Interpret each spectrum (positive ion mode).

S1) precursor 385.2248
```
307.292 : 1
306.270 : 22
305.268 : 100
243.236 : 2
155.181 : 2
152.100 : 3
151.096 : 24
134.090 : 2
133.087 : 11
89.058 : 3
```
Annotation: [M+H]+ of C17H36O7S; a weak lead is 2-[2-(2-undecoxyethoxy)ethoxy]ethyl hydrogen sulfate, CCCCCCCCCCCOCCOCCOCCOS(=O)(=O)O or something close to it. Observed at 5.6 min.
Fragment ions: 133.087: C6H13O3+; 151.096: C6H15O4+; 305.268: C17H37O4+
Chance of each structure for C17H36O7S [M+H]+: 2-[2-(2-undecoxyethoxy)ethoxy]ethyl hydrogen sulfate, CCCCCCCCCCCOCCOCCOCCOS(=O)(=O)O, p=0.62; not listed, p=0.38

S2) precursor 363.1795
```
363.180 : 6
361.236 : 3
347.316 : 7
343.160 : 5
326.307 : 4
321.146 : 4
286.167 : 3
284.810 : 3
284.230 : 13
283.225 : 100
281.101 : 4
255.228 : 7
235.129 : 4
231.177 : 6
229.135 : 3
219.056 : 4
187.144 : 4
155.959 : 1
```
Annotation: C15H32NaO6S+; most likely C15H32O6S as [M+Na]+. No structure assigned. A better scan would help confirm this. Observed at 5.5 min.
Fragment ions: 231.177: C13H27OS+; 283.225: C15H32NaO3+; 363.180: C15H32NaO6S+ (precursor)
Chance of each structure for C15H32O6S [M+Na]+: 2-(2-undecoxyethoxy)ethyl hydrogen sulfate, CCCCCCCCCCCOCCOCCOS(=O)(=O)O, p=0.18; (3-dodecoxy-2-hydroxypropyl) hydrogen sulfate, CCCCCCCCCCCCOCC(O)COS(=O)(=O)O, p=0.09; (2-dodecoxy-3-hydroxypropyl) hydrogen sulfate, CCCCCCCCCCCCOC(CO)COS(=O)(=O)O, p=0.03; not listed, p=0.70

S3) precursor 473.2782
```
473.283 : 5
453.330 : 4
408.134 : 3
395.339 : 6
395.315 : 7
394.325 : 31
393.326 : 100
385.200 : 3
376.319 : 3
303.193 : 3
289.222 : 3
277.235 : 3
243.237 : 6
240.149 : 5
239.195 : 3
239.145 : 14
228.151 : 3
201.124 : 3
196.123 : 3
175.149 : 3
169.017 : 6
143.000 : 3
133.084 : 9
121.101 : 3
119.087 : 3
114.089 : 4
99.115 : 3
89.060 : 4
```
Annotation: Tentative composition C21H45O9S+. This ion alone may not settle the call. Some main peaks are unassigned, so the spectrum may be mixed. Observed at 5.7 min.

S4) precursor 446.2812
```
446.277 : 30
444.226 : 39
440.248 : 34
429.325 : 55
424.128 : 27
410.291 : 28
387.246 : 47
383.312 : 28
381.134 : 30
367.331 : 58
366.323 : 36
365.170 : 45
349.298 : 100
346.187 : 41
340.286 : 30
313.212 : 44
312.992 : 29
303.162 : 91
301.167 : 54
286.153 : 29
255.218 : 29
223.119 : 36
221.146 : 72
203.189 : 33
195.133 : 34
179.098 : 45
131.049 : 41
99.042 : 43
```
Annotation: Tentative composition C19H44NO8S+. A better scan would help confirm this. Observed at 5.7 min.

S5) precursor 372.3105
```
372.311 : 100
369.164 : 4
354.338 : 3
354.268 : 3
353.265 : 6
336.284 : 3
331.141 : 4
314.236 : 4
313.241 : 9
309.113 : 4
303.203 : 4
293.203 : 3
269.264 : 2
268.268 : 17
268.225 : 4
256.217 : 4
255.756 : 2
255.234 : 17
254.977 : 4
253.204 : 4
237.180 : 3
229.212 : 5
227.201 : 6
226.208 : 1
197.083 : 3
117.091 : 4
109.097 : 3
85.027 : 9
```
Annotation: Tentative composition C21H42NO4+. Observed at 5.7 min.

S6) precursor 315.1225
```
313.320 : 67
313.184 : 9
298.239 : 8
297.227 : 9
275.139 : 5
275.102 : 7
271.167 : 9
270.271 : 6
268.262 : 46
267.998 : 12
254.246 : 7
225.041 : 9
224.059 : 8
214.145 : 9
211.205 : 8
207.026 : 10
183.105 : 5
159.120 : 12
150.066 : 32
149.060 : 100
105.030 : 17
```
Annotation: [M+H]+ of C18H18O5, probably Diethylene glycol dibenzoate, O=C(OCCOCCOC(=O)c1ccccc1)c1ccccc1. Some main peaks are unassigned, so the spectrum may be mixed. Observed at 5.5 min.

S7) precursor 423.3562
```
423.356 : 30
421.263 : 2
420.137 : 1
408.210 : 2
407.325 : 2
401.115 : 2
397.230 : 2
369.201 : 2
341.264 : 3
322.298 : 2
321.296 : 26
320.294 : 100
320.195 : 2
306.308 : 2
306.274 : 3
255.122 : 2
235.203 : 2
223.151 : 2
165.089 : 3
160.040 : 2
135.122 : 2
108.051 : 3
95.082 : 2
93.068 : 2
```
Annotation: Tentative composition C25H47N2O3+. A better scan would help confirm this. Observed at 5.7 min.
Fragment ions: 320.294: C21H38NO+; 423.356: C25H47N2O3+ (precursor)
Chance of each structure: CCCCCCC(O)CC=CCCCCCCCC(=O)NCCC[N+](C)(C)CC(=O)[O-] as [M+H-H2O]+, p=0.27; CCCCCC=CCC=CCCCCCCCC(=O)NCCC[N+](C)(C)CC(=O)[O-] as [M+H]+, p=0.06; not listed, p=0.67

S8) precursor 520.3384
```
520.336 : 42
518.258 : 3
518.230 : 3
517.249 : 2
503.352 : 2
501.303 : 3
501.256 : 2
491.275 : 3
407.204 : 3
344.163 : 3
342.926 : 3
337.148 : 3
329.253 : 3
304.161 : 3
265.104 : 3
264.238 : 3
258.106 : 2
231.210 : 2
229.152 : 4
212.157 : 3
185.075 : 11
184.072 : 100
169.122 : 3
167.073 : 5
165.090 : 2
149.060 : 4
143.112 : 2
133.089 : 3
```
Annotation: Tentatively the lipid LPC 18:2 (C26H50NO7P, [M+H]+). Observed at 5.6 min.
Fragment ions: 149.060: C9H9O2+; 184.072: C5H15NO4P+; 520.336: C26H51NO7P+ (precursor)

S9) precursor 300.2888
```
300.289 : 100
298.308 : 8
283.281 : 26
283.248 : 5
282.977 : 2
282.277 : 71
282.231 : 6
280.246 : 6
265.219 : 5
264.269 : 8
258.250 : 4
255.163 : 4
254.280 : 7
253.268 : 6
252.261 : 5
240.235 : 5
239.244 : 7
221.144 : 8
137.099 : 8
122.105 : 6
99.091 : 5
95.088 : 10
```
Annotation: C18H38NO2+; most likely C18H37NO2 as [M+H]+. No structure assigned. Observed at 5.5 min.
Fragment ions: 264.269: C18H34N+; 282.277: C18H36NO+; 300.289: C18H38NO2+ (precursor)

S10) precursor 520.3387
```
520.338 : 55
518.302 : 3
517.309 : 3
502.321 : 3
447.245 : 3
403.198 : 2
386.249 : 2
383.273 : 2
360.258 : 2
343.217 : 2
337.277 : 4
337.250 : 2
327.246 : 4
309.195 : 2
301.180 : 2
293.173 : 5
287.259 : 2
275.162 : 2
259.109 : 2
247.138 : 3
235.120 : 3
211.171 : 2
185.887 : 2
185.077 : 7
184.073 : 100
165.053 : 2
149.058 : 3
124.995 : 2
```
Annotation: C26H51NO7P+; most likely C26H50NO7P as [M+H]+. No structure assigned. Observed at 5.6 min.
Fragment ions: 184.073: C5H15NO4P+; 520.338: C26H51NO7P+ (precursor)

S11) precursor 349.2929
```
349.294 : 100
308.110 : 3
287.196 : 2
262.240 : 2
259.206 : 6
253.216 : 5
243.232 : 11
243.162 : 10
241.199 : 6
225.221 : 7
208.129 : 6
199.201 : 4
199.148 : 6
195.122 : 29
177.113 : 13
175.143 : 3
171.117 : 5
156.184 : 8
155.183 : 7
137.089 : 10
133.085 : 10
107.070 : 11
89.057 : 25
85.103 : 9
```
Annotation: Ion formula C19H41O5+; adduct and structure open. A better scan would help confirm this. Observed at 5.7 min.

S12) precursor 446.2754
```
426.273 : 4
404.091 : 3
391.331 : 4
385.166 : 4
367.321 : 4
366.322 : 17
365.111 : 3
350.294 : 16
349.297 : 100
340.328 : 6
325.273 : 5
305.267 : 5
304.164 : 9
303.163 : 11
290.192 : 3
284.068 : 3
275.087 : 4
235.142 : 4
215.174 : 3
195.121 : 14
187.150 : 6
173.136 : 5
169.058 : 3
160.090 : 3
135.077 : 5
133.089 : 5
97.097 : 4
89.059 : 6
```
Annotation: [M+NH4]+ of C19H40O8S; a weak lead is CCCCCCCCCCCOCCOCCOCCOCCOS(=O)(=O)O or something close to it. Class: Organic sulfuric acids and derivatives. Observed at 5.7 min.
Fragment ions: 89.059: C4H9O2+; 173.136: C10H21S+; 187.150: C11H23S+; 305.267: C17H37O4+; 349.297: C19H41O5+
Chance of each structure for C19H40O8S [M+NH4]+: CCCCCCCCCCCOCCOCCOCCOCCOS(=O)(=O)O, p=0.57; not listed, p=0.43

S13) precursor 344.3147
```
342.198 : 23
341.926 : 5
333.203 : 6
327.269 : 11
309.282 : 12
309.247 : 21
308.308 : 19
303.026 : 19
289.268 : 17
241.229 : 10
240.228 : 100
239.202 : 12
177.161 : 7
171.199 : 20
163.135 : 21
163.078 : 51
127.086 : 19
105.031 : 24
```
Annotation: Ion formula C20H42NO3+; adduct and structure open. A better scan would help confirm this. Some main peaks are unassigned, so the spectrum may be mixed. Observed at 5.6 min.

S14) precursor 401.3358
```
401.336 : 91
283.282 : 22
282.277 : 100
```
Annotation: Tentative composition C22H45N2O4+. Observed at 5.7 min.
Fragment ions: 282.277: C18H36NO+; 401.336: C22H45N2O4+ (precursor)
Chance of each structure for C22H44N2O4 [M+H]+: CCCCCCCCCCCCCCCC(=O)NCCN(CCO)CC(=O)O, p=0.15; not listed, p=0.85

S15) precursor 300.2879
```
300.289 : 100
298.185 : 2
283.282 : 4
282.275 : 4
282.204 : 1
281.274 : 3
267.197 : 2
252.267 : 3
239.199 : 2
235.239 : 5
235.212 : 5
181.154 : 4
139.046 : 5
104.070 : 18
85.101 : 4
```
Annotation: C18H38NO2+; most likely C18H37NO2 as [M+H]+. No structure assigned. Observed at 5.5 min.

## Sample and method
Organism or sample type: Homo sapiens
Acquired on: maXis
Preparation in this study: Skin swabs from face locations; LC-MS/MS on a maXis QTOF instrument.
Sample: time: day 1, 4 hours after first use; treatment: Colgate facial cleanser; material: facial skin swab
Project: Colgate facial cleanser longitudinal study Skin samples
